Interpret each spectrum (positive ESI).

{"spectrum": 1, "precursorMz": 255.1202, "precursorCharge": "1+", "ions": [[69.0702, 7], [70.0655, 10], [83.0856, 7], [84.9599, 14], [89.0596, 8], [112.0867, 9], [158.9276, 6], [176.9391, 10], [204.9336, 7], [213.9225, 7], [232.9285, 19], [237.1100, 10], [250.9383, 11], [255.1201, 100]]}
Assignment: Precursor loses H2O to 237.1100. Small ions: 89.0596 C4H9O2+, 83.0856 C6H11+, 70.0655 C4H8N+, 69.0702 C5H9+. RT = 1.1 min

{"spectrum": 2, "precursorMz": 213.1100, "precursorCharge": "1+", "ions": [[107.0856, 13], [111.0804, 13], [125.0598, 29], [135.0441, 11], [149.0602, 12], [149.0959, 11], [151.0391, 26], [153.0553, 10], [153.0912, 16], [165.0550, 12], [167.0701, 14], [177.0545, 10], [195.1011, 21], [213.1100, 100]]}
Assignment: Unknown. RT = 1.1 min

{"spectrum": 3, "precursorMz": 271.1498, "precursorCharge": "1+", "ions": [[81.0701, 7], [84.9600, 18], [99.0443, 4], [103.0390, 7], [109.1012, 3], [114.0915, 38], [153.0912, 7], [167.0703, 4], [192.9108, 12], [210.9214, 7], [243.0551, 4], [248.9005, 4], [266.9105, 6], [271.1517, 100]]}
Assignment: Tentative composition C12H24NaO5+. A better scan would help confirm this. RT = 1.1 min

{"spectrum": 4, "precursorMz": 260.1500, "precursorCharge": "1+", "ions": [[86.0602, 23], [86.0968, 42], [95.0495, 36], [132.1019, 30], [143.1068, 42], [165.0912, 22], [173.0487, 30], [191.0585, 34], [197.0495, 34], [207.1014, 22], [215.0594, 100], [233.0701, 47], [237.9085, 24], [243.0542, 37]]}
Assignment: Tentative composition C12H22NO5+. A better scan would help confirm this. Some main peaks are unassigned, so the spectrum may be mixed. RT = 1.1 min

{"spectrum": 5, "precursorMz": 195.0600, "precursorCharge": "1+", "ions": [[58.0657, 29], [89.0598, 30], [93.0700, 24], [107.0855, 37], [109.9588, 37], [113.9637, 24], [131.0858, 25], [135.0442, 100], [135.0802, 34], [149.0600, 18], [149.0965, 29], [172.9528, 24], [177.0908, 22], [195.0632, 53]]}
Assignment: Small ions: 107.0855 C8H11+, 93.0700 C7H9+. RT = 1.1 min

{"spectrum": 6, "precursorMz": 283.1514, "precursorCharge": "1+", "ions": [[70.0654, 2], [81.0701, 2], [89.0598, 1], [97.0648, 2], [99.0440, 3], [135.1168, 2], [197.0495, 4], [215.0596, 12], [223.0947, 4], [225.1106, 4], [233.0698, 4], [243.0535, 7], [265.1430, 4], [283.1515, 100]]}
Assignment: Small ions: 89.0598 C4H9O2+, 81.0701 C6H9+, 70.0654 C4H8N+. RT = 1.1 min

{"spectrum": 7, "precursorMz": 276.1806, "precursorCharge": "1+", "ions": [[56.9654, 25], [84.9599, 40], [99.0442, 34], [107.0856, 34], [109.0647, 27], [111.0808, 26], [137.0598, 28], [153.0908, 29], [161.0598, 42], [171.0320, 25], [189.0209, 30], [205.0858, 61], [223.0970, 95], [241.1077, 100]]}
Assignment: The ion is C13H26NO5+. A better scan would help confirm this. RT = 1.1 min

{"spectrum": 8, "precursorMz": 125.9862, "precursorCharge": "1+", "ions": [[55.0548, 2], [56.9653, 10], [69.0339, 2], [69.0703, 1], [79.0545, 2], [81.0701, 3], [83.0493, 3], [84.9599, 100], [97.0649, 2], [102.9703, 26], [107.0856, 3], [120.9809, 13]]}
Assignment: Likely calcium adduct ion: CaC3H4NO2+. RT = 1.2 min

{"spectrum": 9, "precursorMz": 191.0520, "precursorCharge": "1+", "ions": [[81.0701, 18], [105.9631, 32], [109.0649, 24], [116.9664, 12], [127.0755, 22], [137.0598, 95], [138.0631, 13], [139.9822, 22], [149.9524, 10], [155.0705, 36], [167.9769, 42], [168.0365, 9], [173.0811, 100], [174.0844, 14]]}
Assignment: Unassigned. RT = 1.2 min

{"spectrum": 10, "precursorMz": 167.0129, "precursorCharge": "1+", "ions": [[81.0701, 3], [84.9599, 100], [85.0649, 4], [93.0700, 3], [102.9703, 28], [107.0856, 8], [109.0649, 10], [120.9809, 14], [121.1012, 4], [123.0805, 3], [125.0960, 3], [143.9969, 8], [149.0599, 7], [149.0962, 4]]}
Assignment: Likely inorganic or metal-containing ion. RT = 1.2 min

{"spectrum": 11, "precursorMz": 236.1294, "precursorCharge": "1+", "ions": [[70.0655, 19, "C4H8N+"], [81.0701, 6, "C6H9+"], [84.9602, 6], [90.9769, 6], [95.0493, 15, "C6H7O+"], [95.0856, 5, "C7H11+"], [99.0443, 7, "C5H7O2+"], [109.1015, 6, "C8H13+"], [111.0807, 7, "C7H11O+"], [155.1067, 18, "C9H15O2+ (C4H3NO lost)"], [167.0701, 43, "C9H11O3+ (C4H7N lost)"], [172.9530, 6], [213.9231, 13], [236.1283, 100, "precursor"]]}
Assignment: Tentative composition C13H18NO3+. A better scan would help confirm this. RT = 1.2 min

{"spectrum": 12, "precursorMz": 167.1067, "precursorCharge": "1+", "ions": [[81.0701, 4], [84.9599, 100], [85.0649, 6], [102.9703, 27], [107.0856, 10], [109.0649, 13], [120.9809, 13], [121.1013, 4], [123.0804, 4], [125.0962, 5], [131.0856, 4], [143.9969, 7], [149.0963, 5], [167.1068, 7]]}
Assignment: C10H15O2+; most likely C10H14O2 as [M+H]+. No structure assigned. Some main peaks are unassigned, so the spectrum may be mixed. RT = 1.2 min

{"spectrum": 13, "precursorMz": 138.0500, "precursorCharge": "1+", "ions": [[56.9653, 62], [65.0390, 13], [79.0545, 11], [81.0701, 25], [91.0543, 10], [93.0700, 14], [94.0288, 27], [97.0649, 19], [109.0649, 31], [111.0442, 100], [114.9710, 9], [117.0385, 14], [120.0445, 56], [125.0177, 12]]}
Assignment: Small ions: 93.0700 C7H9+, 91.0543 C7H7+, 79.0545 C6H7+, 65.0390 C5H5+. RT = 1.2 min

{"spectrum": 14, "precursorMz": 189.1100, "precursorCharge": "1+", "ions": [[81.0701, 13, "C6H9+"], [93.0700, 16, "C7H9+ (C2H8O4 lost)"], [97.1013, 15, "C7H13+ (C2H4O4 lost)"], [99.0442, 11, "C5H7O2+ (C4H10O2 lost)"], [109.0649, 19, "C7H9O+ (C2H8O3 lost)"], [111.0442, 13, "C6H7O2+ (C3H10O2 lost)"], [121.9661, 10], [125.0961, 19], [127.0755, 26, "C7H11O2+ (C2H6O2 lost)"], [137.0598, 95, "C8H9O2+ (CH8O2 lost)"], [146.0599, 10], [147.1168, 12], [155.0705, 45, "C8H11O3+ (CH6O lost)"], [173.0810, 100, "C8H13O4+ (CH4 lost)"]]}
Assignment: C9H17O4+; most likely C9H16O4 as [M+H]+. No structure assigned. RT = 1.2 min

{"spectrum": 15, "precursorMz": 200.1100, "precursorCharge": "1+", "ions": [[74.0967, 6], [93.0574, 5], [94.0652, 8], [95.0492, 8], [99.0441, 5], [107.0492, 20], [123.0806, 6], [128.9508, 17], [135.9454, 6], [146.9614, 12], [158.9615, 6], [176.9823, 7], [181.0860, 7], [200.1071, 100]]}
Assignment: Small ions: 94.0652 C6H8N+, 74.0967 C4H12N+. RT = 1.3 min

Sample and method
Organism: Homo sapiens
Mass spectrometer: Q Exactive
Material: nasal cavity
Method: C18 positive ESI, Q Exactive
Clinical group: healthy
Extract: ethanol-water (9:1)
Dataset: Amerindians UrbanizationGradient
